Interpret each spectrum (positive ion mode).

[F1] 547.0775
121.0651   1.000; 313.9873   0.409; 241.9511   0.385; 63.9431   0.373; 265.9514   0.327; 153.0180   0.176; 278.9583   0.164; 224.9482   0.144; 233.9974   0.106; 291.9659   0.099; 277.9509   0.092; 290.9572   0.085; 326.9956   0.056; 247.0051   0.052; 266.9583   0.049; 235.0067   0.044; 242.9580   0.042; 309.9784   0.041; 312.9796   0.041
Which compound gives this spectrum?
Likely inorganic or metal-containing ion. Confidence 0.65. Retention 1.7 min.

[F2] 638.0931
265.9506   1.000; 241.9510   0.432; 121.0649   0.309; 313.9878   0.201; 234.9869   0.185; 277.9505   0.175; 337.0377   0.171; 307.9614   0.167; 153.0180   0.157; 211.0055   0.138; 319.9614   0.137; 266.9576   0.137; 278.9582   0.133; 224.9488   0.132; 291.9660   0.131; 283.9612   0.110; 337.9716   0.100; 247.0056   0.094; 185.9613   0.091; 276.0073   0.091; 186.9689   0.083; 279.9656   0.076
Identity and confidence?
Likely inorganic or metal-containing ion. Confidence 0.65. Retention 1.6 min.

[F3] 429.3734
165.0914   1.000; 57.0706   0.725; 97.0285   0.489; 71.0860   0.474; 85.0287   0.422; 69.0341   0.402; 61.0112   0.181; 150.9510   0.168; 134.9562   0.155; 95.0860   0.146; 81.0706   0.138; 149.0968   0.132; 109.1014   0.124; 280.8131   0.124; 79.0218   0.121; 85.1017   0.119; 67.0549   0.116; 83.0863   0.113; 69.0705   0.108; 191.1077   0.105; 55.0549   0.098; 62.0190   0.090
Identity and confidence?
Fragments with one fitting formula: 165.0914 C10H13O2+, 149.0968 C10H13O+, 109.1014 C8H13+, 97.0285 C5H5O2+, 95.0860 C7H11+, 85.1017 C6H13+, 85.0287 C4H5O2+, 81.0706 C6H9+, 71.0860 C5H11+, 69.0705 C5H9+, 69.0341 C4H5O+, 57.0706 C4H9+, 55.0549 C4H7+. No confident formula. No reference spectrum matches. Retention 0.8 min.

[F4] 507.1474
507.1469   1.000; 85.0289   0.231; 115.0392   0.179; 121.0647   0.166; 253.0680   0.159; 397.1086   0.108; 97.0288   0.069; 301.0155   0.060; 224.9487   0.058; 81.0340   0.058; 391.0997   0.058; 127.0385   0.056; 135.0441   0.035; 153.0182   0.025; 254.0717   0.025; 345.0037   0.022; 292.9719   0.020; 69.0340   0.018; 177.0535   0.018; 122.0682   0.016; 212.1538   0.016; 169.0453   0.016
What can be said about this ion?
Fragments with one fitting formula: 121.0647 C8H9O+, 115.0392 C5H7O3+, 97.0288 C5H5O2+, 85.0289 C4H5O2+, 81.0340 C5H5O+, 69.0340 C4H5O+. No confident formula. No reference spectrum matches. Retention 1.6 min.

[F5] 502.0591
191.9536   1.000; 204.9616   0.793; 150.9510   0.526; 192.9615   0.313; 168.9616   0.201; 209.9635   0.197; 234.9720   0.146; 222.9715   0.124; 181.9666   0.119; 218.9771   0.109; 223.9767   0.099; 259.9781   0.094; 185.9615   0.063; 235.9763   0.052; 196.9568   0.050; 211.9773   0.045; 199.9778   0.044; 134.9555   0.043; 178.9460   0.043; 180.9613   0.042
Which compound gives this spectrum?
Likely inorganic or metal-containing ion. Confidence 0.65. Retention 1.4 min.

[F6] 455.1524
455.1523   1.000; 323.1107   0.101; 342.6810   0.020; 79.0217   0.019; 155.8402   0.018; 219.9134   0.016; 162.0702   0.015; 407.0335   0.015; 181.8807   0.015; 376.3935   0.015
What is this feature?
No confident formula. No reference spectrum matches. Retention 1.2 min.

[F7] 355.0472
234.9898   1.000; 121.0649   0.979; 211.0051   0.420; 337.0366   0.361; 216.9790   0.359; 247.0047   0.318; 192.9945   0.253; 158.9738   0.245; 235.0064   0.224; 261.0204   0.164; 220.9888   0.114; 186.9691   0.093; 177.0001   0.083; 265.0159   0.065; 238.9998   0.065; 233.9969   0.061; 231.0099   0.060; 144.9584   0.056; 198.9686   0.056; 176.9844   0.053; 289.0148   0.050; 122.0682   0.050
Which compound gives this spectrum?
Fragments with one fitting formula: 121.0649 C8H9O+. No confident formula. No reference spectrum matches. Retention 1.2 min.

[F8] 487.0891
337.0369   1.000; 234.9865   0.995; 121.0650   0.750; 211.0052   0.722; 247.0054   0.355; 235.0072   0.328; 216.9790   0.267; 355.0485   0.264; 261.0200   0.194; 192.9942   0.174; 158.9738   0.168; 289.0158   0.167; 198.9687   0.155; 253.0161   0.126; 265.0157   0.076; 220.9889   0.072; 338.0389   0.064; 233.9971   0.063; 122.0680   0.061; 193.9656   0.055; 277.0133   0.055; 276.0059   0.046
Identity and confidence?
Fragments with one fitting formula: 121.0650 C8H9O+. No confident formula. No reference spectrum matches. Retention 1.2 min.

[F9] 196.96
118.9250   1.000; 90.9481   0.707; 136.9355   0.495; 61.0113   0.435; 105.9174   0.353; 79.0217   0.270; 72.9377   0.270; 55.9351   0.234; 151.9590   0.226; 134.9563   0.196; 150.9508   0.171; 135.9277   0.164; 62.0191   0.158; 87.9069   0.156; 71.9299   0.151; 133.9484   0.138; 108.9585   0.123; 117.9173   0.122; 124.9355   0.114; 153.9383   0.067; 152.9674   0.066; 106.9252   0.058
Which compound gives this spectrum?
Likely inorganic or metal-containing ion. Confidence 0.80. Retention 0.9 min.

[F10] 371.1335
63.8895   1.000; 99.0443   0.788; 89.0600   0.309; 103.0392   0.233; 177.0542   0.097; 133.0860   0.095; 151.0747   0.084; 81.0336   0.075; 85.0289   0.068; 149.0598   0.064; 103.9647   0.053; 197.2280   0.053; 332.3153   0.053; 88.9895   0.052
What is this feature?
Fragments with one fitting formula: 133.0860 C6H13O3+, 103.0392 C4H7O3+, 99.0443 C5H7O2+, 89.0600 C4H9O2+, 85.0289 C4H5O2+, 81.0336 C5H5O+. No confident formula. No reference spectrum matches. Retention 1.4 min.

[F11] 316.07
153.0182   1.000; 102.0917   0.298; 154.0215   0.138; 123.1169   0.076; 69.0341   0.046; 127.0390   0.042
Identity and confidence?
Fragments with one fitting formula: 102.0917 C5H12NO+. No confident formula. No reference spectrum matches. Retention 1.5 min.

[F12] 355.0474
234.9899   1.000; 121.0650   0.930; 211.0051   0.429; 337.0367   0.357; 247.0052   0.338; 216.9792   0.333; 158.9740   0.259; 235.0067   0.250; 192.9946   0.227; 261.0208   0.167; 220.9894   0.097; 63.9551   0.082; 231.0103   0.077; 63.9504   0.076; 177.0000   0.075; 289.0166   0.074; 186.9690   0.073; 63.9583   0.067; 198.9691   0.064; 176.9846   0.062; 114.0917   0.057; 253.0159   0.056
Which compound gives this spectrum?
Fragments with one fitting formula: 121.0650 C8H9O+, 114.0917 C6H12NO+. No confident formula. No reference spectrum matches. Retention 1.7 min.

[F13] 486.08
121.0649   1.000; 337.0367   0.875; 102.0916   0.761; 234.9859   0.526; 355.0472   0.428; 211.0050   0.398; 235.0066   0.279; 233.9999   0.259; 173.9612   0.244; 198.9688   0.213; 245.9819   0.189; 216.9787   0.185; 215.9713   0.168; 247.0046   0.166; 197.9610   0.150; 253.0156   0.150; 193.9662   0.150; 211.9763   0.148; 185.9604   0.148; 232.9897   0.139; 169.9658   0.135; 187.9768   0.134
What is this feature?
Fragments with one fitting formula: 121.0649 C8H9O+, 102.0916 C5H12NO+. No confident formula. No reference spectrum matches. Retention 1.2 min.

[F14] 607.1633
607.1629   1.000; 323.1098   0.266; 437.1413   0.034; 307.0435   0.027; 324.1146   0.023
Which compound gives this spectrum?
No confident formula. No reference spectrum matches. Retention 1.4 min.

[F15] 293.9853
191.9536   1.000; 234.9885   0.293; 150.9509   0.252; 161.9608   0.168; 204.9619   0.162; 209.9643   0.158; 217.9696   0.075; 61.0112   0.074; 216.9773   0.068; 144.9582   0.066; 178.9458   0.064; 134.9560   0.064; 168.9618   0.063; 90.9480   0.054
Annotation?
Likely inorganic or metal-containing ion. Confidence 0.80. Retention 1.2 min.

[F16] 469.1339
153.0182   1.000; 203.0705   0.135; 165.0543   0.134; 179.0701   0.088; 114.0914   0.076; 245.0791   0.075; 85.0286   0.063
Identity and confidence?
Fragments with one fitting formula: 114.0914 C6H12NO+, 85.0286 C4H5O2+. No confident formula. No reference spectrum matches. Retention 1.5 min.

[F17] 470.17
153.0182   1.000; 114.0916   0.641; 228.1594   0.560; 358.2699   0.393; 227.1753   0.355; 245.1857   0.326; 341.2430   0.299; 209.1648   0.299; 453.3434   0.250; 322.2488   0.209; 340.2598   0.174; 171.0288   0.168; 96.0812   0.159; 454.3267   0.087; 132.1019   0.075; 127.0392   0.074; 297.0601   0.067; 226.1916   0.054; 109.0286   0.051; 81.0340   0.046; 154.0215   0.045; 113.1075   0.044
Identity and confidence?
Fragments with one fitting formula: 132.1019 C6H14NO2+, 127.0392 C6H7O3+, 114.0916 C6H12NO+, 109.0286 C6H5O2+, 96.0812 C6H10N+. No confident formula. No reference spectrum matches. Retention 1.7 min.

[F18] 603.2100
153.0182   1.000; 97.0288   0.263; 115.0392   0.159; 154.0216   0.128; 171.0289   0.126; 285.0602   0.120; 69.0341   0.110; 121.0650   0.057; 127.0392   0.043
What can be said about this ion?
Ion C26H36NO15+, likely [M+NH4]+ of C26H32O15; structure open. What was isolated is the M+1 isotope of that ion. Confidence 0.80. Retention 1.6 min.

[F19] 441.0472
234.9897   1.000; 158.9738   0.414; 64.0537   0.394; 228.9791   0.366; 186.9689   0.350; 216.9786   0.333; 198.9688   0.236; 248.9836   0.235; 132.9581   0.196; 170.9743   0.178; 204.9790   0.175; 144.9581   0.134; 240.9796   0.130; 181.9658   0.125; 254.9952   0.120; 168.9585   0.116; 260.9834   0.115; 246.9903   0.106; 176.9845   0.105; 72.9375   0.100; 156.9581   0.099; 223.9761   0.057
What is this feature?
Likely inorganic or metal-containing ion. Confidence 0.65. Retention 1.0 min.

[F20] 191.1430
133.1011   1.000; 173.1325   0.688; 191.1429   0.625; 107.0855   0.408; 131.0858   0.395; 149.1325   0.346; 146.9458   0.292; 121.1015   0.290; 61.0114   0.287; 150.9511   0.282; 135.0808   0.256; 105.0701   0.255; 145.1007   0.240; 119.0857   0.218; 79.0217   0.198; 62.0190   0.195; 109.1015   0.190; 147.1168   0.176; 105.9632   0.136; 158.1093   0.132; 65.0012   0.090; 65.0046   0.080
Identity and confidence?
Fragments with one fitting formula: 173.1325 C13H17+, 149.1325 C11H17+, 147.1168 C11H15+, 135.0808 C9H11O+, 133.1011 C10H13+, 131.0858 C10H11+, 119.0857 C9H11+, 109.1015 C8H13+, 107.0855 C8H11+, 105.0701 C8H9+. No confident formula. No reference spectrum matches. Retention 1.3 min.

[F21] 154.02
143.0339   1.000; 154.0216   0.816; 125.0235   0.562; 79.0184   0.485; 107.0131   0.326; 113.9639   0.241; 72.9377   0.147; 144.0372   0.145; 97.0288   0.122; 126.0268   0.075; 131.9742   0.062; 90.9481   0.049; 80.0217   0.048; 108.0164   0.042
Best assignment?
Fragments with one fitting formula: 79.0184 C5H3O+. No confident formula. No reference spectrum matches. Retention 1.7 min.

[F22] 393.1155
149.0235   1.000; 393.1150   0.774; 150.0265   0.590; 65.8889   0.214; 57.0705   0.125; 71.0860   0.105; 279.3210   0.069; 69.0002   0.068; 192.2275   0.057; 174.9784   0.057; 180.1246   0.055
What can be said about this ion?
Fragments with one fitting formula: 71.0860 C5H11+, 57.0705 C4H9+. No confident formula. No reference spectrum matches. Retention 1.5 min.

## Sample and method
Source: Euphorbiaceae
Mass spectrometer: Q-Exactive Plus
Preparation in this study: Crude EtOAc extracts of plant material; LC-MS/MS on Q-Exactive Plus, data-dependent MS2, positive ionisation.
Run details: material: plant crude extract; extract: ethyl acetate; setting: New Caledonia; method: Q-Exactive Plus, ddMS2, positive mode
Data set: New Caledonian Euphorbiaceae part2
Accession: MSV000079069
